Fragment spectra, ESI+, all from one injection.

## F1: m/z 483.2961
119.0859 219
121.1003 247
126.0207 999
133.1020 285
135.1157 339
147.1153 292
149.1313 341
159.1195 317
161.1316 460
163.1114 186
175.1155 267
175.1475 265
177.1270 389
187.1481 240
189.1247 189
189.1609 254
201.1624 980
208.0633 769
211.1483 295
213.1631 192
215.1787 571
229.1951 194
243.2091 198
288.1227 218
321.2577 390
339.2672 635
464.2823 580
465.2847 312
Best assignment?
Neutral losses: H2O to 465.2847. By mass alone: 119.0859 C9H11+. Tentative formulas, best first: C32H39N2O2+ (88% of fragment height). RT 286 s.

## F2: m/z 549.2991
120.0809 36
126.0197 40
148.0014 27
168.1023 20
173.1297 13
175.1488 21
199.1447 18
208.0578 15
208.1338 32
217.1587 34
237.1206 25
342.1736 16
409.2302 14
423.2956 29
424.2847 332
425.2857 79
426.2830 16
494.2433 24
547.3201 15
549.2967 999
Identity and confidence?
By mass alone: 120.0809 C8H10N+. Tentative formulas, best first: C29H45N2O6S+ (93% of fragment height). RT 231 s.

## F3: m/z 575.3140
115.0809 15
120.0775 27
132.1015 16 C6H14NO2+
136.0759 21 C8H10NO+
143.1119 21
148.0039 25
159.0840 23
175.1199 20
183.1496 19 C10H19N2O+
184.0707 21 C7H10N3O3+
185.1580 15
201.1261 33 C14H17O+
213.1206 23 C10H17N2O3+
213.1602 19 C11H21N2O2+
227.1220 15 C7H19N2O6+
229.1349 22 C14H22K+
255.1377 17 C17H19O2+
298.1403 19
447.2714 18
449.3147 30
450.1632 19
450.2998 260
451.2554 18
451.3056 85
472.1722 16
572.2914 20
573.2786 39
575.3135 999 precursor
Best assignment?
Tentative composition C28H48KN4O6+. Another ion of the same compound would help confirm this. RT 230 s.

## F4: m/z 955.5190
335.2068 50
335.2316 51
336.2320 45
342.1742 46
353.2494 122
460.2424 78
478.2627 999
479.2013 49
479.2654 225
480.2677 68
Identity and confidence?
Tentative composition C52H79N2O10S2+. Another ion of the same compound would help confirm this. RT 294 s.

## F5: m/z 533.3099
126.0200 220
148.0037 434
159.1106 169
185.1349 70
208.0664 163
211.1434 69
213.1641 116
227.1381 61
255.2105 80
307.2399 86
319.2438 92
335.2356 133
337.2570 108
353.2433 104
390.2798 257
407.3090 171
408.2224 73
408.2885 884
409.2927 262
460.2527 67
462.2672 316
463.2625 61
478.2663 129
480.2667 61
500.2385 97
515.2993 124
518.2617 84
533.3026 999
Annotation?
Neutral losses: H2O to 515.2993, C6H12O6 to 353.2433. RT 242 s.

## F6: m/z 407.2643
101.1045 68
110.0725 82
112.0755 85 C6H10NO+
120.0782 580
121.0613 69 C3H9N2O3+
129.1015 999 C6H13N2O+
130.0680 63
131.0824 64 C5H11N2O2+
132.0901 66
136.0766 219 C8H10NO+
147.1123 84 C6H15N2O2+
155.0841 78 C12H11+
186.1250 159
187.0831 110
195.1076 75 C5H15N4O4+
209.0869 67
215.1346 72
226.1488 81
231.1505 411
248.1779 109
253.1625 85 C12H21N4O2+
258.1624 147
259.1443 129 C15H19N2O2+
276.1689 120 C15H22N3O2+
279.1611 124
288.1894 152 C13H26N3O4+
294.1626 66
407.2651 195 precursor
Best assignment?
Tentative composition C21H35N4O4+. Another ion of the same compound would help confirm this. RT 205 s.

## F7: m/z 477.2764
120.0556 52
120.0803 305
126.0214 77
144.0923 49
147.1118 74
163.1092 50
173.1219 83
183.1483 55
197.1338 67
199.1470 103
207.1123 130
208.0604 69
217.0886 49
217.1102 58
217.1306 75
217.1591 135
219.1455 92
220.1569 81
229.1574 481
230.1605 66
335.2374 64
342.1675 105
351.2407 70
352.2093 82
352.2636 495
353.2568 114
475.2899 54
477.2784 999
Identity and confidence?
By mass alone: 120.0803 C8H10N+. Possible markers: 120.0803 (phenylalanine immonium). Tentative formulas, best first: C26H41N2O4S+ (100% of fragment height). RT 230 s.

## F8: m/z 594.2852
147.1204 142 C8H19S+
148.0045 999 C4H6NO3S+
149.1283 124
159.1199 230 C9H19S+
161.1343 130 C9H21S+
176.1526 152
189.1041 172 C11H18K+
201.0997 127
201.1653 173 C12H25S+
213.1712 138
255.0761 124 C14H16KO2+
271.1996 177
365.3198 248
383.3255 293 C27H43O+
385.3106 231
401.3401 163
486.2575 430 C26H41KNO5+
540.2686 124
558.2496 210
558.2959 556
559.2955 165
573.2569 127
576.2018 138
576.2654 407
577.2299 226
591.3305 151
591.3741 210
592.2659 234
Best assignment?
Tentative composition C29H49KNO7S+. Another ion of the same compound would help confirm this. RT 299 s.

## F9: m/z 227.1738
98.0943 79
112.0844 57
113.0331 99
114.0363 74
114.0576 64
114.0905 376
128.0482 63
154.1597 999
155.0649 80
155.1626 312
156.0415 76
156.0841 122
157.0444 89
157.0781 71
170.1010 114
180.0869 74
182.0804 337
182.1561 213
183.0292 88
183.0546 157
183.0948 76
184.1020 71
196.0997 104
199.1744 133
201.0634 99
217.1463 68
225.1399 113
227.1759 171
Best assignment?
Composition C12H23N2O2+; not identified further. This scan alone may not settle the call. RT 216 s.

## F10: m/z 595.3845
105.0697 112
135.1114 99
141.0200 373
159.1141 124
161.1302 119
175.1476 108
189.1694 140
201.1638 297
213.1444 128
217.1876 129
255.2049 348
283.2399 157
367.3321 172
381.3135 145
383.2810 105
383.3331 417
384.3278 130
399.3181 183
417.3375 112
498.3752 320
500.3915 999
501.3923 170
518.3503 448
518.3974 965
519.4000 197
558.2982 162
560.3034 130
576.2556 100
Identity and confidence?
Tentative composition C33H55O9+. This scan alone may not settle the call. RT 309 s.

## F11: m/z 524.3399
107.0843 211 C8H11+
121.1015 202 C9H13+
126.0204 442 C2H8NO3S+
133.0975 246
135.1172 329 C10H15+
145.1004 232 C11H13+
147.1182 243 C8H19S+
148.0001 214
149.1326 275 C11H17+
159.1161 256 C12H15+
161.1324 404 C12H17+
163.1466 344 C12H19+
173.1308 251 C13H17+
175.1464 420 C13H19+
187.1469 194 C14H19+
189.1647 221
201.1640 998 C15H21+
203.1780 198 C15H23+
215.1779 999 C16H23+
229.1947 279 C17H25+
243.2114 262
250.1088 458 C10H20NO4S+
255.2117 298
257.2289 202 C16H33S+
381.3121 840 C27H41O+
382.3188 226
506.3298 831 C29H48NO4S+
507.3322 269
Best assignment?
[M+H-H2O]+ of C29H51NO6S; a weak lead is 3alpha,7alpha-dihydroxy-5beta-cholestan-26-oyl taurine, CC(CCCC(C)C1CCC2C3C(O)CC4CC(O)CCC4(C)C3CCC12C)C(=O)NCCS(=O)(=O)O or something close to it. Likely class: Steroids and steroid derivatives. RT 321 s.
Ranked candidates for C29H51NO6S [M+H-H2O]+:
- 3alpha,7alpha-dihydroxy-5beta-cholestan-26-oyl taurine, CC(CCCC(C)C1CCC2C3C(O)CC4CC(O)CCC4(C)C3CCC12C)C(=O)NCCS(=O)(=O)O: 0.41
- other: 0.59

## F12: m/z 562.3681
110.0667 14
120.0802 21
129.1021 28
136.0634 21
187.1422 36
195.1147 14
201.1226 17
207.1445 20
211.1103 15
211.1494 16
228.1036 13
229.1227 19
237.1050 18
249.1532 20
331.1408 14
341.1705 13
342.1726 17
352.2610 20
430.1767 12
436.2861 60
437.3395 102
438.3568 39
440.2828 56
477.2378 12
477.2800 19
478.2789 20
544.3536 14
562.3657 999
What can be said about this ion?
Neutral losses: H2O to 544.3536. By mass alone: 120.0802 C8H10N+. Possible markers: 120.0802 (phenylalanine immonium). RT 219 s.

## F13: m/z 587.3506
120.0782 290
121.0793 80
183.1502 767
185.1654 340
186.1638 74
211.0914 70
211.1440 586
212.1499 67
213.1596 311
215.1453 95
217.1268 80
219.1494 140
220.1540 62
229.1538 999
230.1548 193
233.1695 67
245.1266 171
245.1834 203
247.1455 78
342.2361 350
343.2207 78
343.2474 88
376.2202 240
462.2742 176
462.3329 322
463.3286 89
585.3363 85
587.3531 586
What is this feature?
No confident match or formula. RT 249 s.

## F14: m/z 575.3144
229.1575 9 C16H21O+
234.1466 9 C14H20NO2+
449.3183 18
450.2994 217
451.3031 70
452.3026 10
575.3139 999 precursor
What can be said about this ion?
Tentative composition C28H48KN4O6+. Another ion of the same compound would help confirm this. RT 235 s.

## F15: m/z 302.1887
232.1107 999 C17H14N+
233.1136 182
302.1879 659 precursor
Identity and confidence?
Ion C22H24N+, likely [M+H]+ of C22H23N; structure open. RT 288 s.

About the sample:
Source given for the study: animalia
Instrument: maXis
Preparation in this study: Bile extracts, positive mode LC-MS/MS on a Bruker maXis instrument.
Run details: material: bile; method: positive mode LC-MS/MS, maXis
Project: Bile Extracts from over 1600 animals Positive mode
Keywords: Bile Acids, Animals, Bile Salts
Repository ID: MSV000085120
